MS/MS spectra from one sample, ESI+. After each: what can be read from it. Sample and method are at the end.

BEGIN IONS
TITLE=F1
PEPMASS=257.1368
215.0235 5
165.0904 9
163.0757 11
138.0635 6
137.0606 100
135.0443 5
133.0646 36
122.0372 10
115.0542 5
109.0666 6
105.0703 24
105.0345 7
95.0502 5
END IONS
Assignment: [M+H]+ of C13H20O5; best candidate, uncertain: 2-[4-(3-Hydroxypropyl)-2-methoxyphenoxy]-1,3-propanediol, COc1cc(CCCO)ccc1OC(CO)CO. Confidence 0.62. It comes off at 2.7 min.
Possible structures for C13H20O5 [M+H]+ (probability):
2-[4-(3-Hydroxypropyl)-2-methoxyphenoxy]-1,3-propanediol, COc1cc(CCCO)ccc1OC(CO)CO, p=62%
none of these, p=38%
Annotated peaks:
95.0502 C6H7O+ loss of C7H14O4
105.0345 C7H5O+ loss of C6H16O4
105.0703 C8H9+ loss of C5H12O5
109.0666 C7H9O+ loss of C6H12O4
115.0542 C9H7+ loss of C4H14O5
133.0646 C9H9O+ loss of C4H12O4
135.0443 C8H7O2+ loss of C5H14O3
137.0606 C8H9O2+ loss of C5H12O3
163.0757 C10H11O2+ loss of C3H10O3
165.0904 C10H13O2+ loss of C3H8O3

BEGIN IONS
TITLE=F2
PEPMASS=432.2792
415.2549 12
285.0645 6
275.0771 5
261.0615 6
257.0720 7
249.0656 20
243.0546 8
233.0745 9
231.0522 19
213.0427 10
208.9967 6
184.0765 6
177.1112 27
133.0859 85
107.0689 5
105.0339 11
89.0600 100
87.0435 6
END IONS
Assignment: [M+NH4]+ of C18H38O10, probably Nonaethylene glycol, OCCOCCOCCOCCOCCOCCOCCOCCOCCO. Likely class: Organooxygen compounds. Confidence 0.83. It comes off at 3.0 min.
Possible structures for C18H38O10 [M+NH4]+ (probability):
Nonaethylene glycol, OCCOCCOCCOCCOCCOCCOCCOCCOCCO, p=83%
none of these, p=17%
Annotated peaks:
87.0435 C4H7O2+
89.0600 C4H9O2+
105.0339 C7H5O+
107.0689 C4H11O3+
133.0859 C6H13O3+
177.1112 C8H17O4+
184.0765 C12H10NO+
415.2549 C18H39O10+ loss of NH3

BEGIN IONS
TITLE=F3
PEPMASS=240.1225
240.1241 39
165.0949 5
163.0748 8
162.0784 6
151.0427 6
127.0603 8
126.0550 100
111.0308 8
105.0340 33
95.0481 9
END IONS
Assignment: Tentative composition C12H18NO4+. Confidence 0.62. It comes off at 2.8 min.
Annotated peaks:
95.0481 C6H7O+ loss of C6H11NO3
105.0340 C7H5O+ loss of C5H13NO3
126.0550 C6H8NO2+ loss of C6H10O2
163.0748 C10H11O2+ loss of C2H7NO2
240.1241 C12H18NO4+ (precursor)

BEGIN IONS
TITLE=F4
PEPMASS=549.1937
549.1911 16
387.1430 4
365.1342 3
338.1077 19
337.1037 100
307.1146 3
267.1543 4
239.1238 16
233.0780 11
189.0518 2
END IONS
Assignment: Tentative formulas, best first: C22H33N2O14+, score 0.15. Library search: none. It comes off at 2.9 min.

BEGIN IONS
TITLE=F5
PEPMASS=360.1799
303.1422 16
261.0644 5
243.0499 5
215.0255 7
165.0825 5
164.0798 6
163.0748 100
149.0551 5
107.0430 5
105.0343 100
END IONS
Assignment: [M+NH4]+ of C20H22O5; best candidate, uncertain: Di(propylene glycol) dibenzoate, CC(COCC(C)OC(=O)c1ccccc1)OC(=O)c1ccccc1. Likely class: Benzene and substituted derivatives. Confidence 0.61. It comes off at 2.7 min.
Possible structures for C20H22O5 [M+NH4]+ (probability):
Di(propylene glycol) dibenzoate, CC(COCC(C)OC(=O)c1ccccc1)OC(=O)c1ccccc1, p=61%
2-(2-benzoyloxypropoxy)propyl benzoate, CC(COC(=O)c1ccccc1)OCC(C)OC(=O)c1ccccc1, p=14%
2-(1-benzoyloxypropan-2-yloxy)propyl benzoate, CC(COC(=O)c1ccccc1)OC(C)COC(=O)c1ccccc1, p=6%
3-(3-benzoyloxypropoxy)propyl benzoate, O=C(OCCCOCCCOC(=O)c1ccccc1)c1ccccc1, p=4%
none of these, p=15%
Annotated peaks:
105.0343 C7H5O+
163.0748 C10H11O2+ loss of C10H15NO3

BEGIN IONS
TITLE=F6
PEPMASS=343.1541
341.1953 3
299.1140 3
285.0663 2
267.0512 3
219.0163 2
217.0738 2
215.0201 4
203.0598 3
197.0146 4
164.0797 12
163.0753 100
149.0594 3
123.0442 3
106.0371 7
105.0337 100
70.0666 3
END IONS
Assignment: [M+H]+ of C20H22O5; best candidate, uncertain: Di(propylene glycol) dibenzoate, CC(COCC(C)OC(=O)c1ccccc1)OC(=O)c1ccccc1. Confidence 0.60. It comes off at 2.8 min.
Possible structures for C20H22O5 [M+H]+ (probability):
Di(propylene glycol) dibenzoate, CC(COCC(C)OC(=O)c1ccccc1)OC(=O)c1ccccc1, p=60%
2-(2-benzoyloxypropoxy)propyl benzoate, CC(COC(=O)c1ccccc1)OCC(C)OC(=O)c1ccccc1, p=11%
3-(3-benzoyloxypropoxy)propyl benzoate, O=C(OCCCOCCCOC(=O)c1ccccc1)c1ccccc1, p=10%
2-(1-benzoyloxypropan-2-yloxy)propyl benzoate, CC(COC(=O)c1ccccc1)OC(C)COC(=O)c1ccccc1, p=9%
none of these, p=10%
Annotated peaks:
105.0337 C7H5O+
163.0753 C10H11O2+ loss of C10H12O3

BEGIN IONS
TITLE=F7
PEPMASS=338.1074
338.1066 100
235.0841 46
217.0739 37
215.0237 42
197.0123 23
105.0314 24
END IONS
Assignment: Tentative composition C18H18NaO5+. The selected precursor is its M+1 isotope peak. It comes off at 3.1 min.

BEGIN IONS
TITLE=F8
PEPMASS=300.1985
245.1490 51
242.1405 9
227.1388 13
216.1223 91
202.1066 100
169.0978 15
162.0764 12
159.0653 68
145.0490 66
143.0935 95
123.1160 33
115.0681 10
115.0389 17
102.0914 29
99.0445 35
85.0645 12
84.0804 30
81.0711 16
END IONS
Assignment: By mass alone: 84.0804 C5H10N+, 81.0711 C6H9+. No formula scored well. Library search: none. It comes off at 2.9 min.

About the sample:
Organism or sample type: Homo sapiens
Acquired on: maXis
Preparation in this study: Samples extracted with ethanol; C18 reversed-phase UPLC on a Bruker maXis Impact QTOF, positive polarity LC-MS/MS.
Method: C18 RP-UPLC maXis Impact positive mode
Clinical group: healthy late preterm infant
Material: oral cavity swab
MassIVE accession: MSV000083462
